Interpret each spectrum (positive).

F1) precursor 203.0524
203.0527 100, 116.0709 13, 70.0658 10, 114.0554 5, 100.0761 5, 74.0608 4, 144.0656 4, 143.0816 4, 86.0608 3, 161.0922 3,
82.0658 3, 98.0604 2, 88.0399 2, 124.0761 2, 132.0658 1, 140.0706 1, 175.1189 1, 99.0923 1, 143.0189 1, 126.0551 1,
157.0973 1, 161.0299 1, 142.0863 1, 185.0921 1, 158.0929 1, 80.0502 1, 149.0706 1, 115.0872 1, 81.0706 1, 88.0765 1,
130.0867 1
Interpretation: Low-mass fragments fit 126.0551 C6H8NO2+, 98.0604 C5H8NO+. RT 1.1 min.

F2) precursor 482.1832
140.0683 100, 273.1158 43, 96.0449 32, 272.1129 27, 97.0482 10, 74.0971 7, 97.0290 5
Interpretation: Low-mass fragments fit 97.0290 C5H5O2+, 96.0449 C5H6NO+, 74.0971 C4H12N+. RT 1.2 min.

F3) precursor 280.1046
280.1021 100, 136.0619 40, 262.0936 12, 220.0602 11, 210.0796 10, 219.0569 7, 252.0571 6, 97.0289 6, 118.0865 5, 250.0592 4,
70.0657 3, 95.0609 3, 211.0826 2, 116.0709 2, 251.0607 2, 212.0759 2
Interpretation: Neutral losses: H2O to 262.0936. Ranked ion formulas (unconfirmed): C11H14N5O4+ (score 0.65, explains 62%). Top candidate: [M+H]+ of C11H13N5O4. If C11H14N5O4+: peaks explained: 262.0936 C11H12N5O3+, 136.0619 C5H6N5+, 116.0709 C5H10NO2+, 97.0289 C5H5O2+, 95.0609 C5H7N2+, 70.0657 C4H8N+. RT 1.2 min.

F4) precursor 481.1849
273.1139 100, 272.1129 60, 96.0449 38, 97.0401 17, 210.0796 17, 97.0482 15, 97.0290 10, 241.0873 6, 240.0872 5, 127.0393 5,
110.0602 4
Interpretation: Low-mass fragments fit 97.0401 C4H5N2O+, 97.0290 C5H5O2+, 96.0449 C5H6NO+. RT 1.2 min.

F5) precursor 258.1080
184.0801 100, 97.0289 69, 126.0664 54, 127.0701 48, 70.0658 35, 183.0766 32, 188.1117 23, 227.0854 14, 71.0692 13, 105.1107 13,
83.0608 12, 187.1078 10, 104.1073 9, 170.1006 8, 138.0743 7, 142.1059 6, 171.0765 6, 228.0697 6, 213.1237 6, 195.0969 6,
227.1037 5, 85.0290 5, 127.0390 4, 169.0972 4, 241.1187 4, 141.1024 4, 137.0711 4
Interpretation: Neutral losses: C2H5NO2 to 183.0766, C5H8O4 to 126.0664. Low-mass fragments fit 171.0765 C7H11N2O3+, 126.0664 C5H8N3O+, 104.1073 C5H14NO+, 97.0289 C5H5O2+, 85.0290 C4H5O2+, 83.0608 C4H7N2+. RT 1.2 min.

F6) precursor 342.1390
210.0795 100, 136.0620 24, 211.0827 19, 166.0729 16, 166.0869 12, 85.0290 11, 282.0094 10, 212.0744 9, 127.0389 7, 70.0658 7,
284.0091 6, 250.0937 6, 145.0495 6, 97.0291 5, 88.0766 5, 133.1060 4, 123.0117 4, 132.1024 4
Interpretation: The ion is C12H24NO10+. This scan alone may not settle the call. Some main peaks are unassigned, so the spectrum may be mixed. RT 1.2 min.

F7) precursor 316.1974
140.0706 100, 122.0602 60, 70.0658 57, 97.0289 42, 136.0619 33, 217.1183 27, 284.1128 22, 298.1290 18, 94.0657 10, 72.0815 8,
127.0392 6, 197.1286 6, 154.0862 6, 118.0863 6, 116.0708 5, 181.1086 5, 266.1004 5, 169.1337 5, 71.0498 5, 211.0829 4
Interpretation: Low-mass fragments fit 116.0708 C5H10NO2+, 97.0289 C5H5O2+, 94.0657 C6H8N+, 72.0815 C4H10N+, 70.0658 C4H8N+. Commonly read as 70.0658 (proline immonium), though other structures fit. RT 1.2 min.

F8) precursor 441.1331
232.0614 100, 234.0567 79, 210.0794 25 (C7H16NO4S+), 233.0645 14, 144.9930 8 (C3H6NaO3S+), 146.9884 6, 234.0975 4
Interpretation: Best ion formula, uncertain: C14H30N2NaO8S2+. Class: Oxazinanes. RT 1.3 min.

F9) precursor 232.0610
146.9885 100, 126.0552 89 (C6H8NO2+ (loss of CH7NaO2S)), 144.0656 66 (C6H10NO3+ (loss of CH5NaOS)), 86.0970 62 (C5H12N+ (loss of C2H3NaO4S)), 87.0447 57 (C4H7O2+ (loss of C3H8NNaO2S)), 87.1003 57, 216.0866 53, 72.0451 33 (C3H6NO+ (loss of C4H9NaO3S)), 84.0451 24 (C4H6NO+ (loss of C3H9NaO3S)), 98.0605 20 (C5H8NO+ (loss of C2H7NaO3S)),
101.0602 20 (C5H9O2+ (loss of C2H6NNaO2S)), 174.1488 20, 136.0620 19, 188.0704 17, 70.0659 15 (C4H8N+ (loss of C3H7NaO4S)), 79.0218 15 (C2H7OS+ (loss of C5H8NNaO3)), 96.0449 15 (C5H6NO+ (loss of C2H9NaO3S)), 210.0796 14, 108.0449 14 (C6H6NO+ (loss of CH9NaO3S)), 97.0289 14 (C5H5O2+ (loss of C2H10NNaO2S)),
99.0445 12 (C5H7O2+ (loss of C2H8NNaO2S)), 100.0765 10 (C5H10NO+ methylene-morpholinium), 174.1120 9, 181.0158 9, 216.0651 9, 72.0812 9 (C4H10N+ (loss of C3H5NaO4S)), 114.0547 8 (C5H8NO2+ (loss of C2H7NaO2S)), 149.9603 8, 98.0965 7 (C6H12N+ (loss of CH3NaO4S)), 206.0800 7,
80.0499 7 (C5H6N+ (loss of C2H9NaO4S)), 215.9705 7, 124.0390 7 (C6H6NO2+ (loss of CH9NaO2S)), 84.0809 7 (C5H10N+ (loss of C2H5NaO4S)), 114.0912 7 (C6H12NO+ from *CCN1CCOCC1), 90.9477 6
Interpretation: [M+Na]+ of C7H15NO4S, probably 3[N-Morpholino]propane sulfonic acid, O=S(=O)(O)CCCN1CCOCC1. This scan alone may not settle the call. RT 1.3 min.
Chance of each structure for C7H15NO4S [M+Na]+: 82% 3[N-Morpholino]propane sulfonic acid, O=S(=O)(O)CCCN1CCOCC1; 18% something else

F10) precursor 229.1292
229.1297 100 (C9H17N4O3+ (precursor)), 70.0659 50 (C4H8N+ (loss of C5H9N3O3)), 128.0708 40 (C6H10NO2+ (loss of C3H7N3O)), 212.1030 37 (C9H14N3O3+ (loss of NH3)), 84.0814 25 (C5H10N+ (loss of C4H7N3O3)), 170.0809 19 (C8H12NO3+ (loss of CH5N3)), 100.0761 15 (C5H10NO+ (loss of C4H7N3O2)), 112.0873 14 (C5H10N3+ (loss of C4H7NO3)), 170.0929 13 (C7H12N3O2+ (loss of C2H5NO)), 127.0868 8 (C6H11N2O+ (loss of C3H6N2O2)),
158.0925 7 (C6H12N3O2+ (loss of C3H5NO)), 210.0795 6, 184.1083 6 (C8H14N3O2+ (loss of CH3NO)), 82.0657 5 (C5H8N+ (loss of C4H9N3O3)), 169.0970 5 (C8H13N2O2+ (loss of CH4N2O)), 114.0553 4 (C5H8NO2+ (loss of C4H9N3O)), 113.0712 3 (C5H9N2O+ (loss of C4H8N2O2)), 211.1195 3 (C9H15N4O2+ (loss of H2O)), 143.1291 3 (C6H15N4+ (loss of C3H2O3)), 201.0982 3 (C7H13N4O3+ (loss of C2H4)),
150.9513 2, 142.0862 2 (C7H12NO2+ (loss of C2H5N3O)), 99.0922 2 (C5H11N2+ (loss of C4H6N2O3))
Interpretation: Ion C9H17N4O3+, likely [M+H]+ of C9H16N4O3; structure open. RT 1.3 min.

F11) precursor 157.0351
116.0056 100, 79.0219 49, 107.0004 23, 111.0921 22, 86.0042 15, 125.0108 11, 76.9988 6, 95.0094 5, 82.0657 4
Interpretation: Best ion formula, uncertain: C4H13O2S2+. The call may need more than this one scan. Some main peaks are unassigned, so the spectrum may be mixed. RT 1.3 min.

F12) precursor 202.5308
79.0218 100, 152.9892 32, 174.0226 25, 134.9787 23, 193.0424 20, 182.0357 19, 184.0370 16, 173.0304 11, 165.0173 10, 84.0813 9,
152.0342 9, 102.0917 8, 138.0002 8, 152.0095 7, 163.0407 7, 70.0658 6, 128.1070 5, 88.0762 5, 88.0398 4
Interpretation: No annotation. RT 1.4 min.

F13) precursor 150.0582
104.0533 100 (C4H10NS+ (loss of CH2O2)), 133.0319 70 (C5H9O2S+ (loss of NH3)), 108.0169 45, 102.0554 32 (C4H8NO2+ (loss of CH4S)), 87.0269 16 (C4H7S+ (loss of CH5NO2)), 109.0151 16, 150.0575 10 (C5H12NO2S+ (precursor)), 74.0607 10 (C3H8NO+ (loss of C2H4OS)), 74.0243 7 (C2H4NO2+ (loss of C3H8S)), 116.0056 6,
131.0072 5, 138.0182 5
Interpretation: [M+H]+ of C5H11NO2S, probably Methionine, CSCCC(N)C(=O)O. RT 1.4 min.
Chance of each structure for C5H11NO2S [M+H]+: 73% Methionine, CSCCC(N)C(=O)O; 27% something else

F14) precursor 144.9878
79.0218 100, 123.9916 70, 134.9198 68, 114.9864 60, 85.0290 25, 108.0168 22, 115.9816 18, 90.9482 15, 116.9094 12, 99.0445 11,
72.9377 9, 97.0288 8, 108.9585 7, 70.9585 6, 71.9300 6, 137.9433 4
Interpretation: Unassigned. RT 1.4 min.

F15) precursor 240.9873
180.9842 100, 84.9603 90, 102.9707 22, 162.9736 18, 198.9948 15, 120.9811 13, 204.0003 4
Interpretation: Likely inorganic or metal-containing ion. RT 1.5 min.

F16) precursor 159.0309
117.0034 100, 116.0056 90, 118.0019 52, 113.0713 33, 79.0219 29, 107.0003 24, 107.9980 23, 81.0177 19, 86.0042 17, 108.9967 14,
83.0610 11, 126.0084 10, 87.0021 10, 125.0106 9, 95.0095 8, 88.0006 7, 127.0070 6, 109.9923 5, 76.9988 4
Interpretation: Low-mass fragments fit 83.0610 C4H7N2+. RT 1.5 min.

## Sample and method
Mass spectrometer: Q Exactive
Sample metadata: extract: methanol; run type: medium control; medium: MYM
Data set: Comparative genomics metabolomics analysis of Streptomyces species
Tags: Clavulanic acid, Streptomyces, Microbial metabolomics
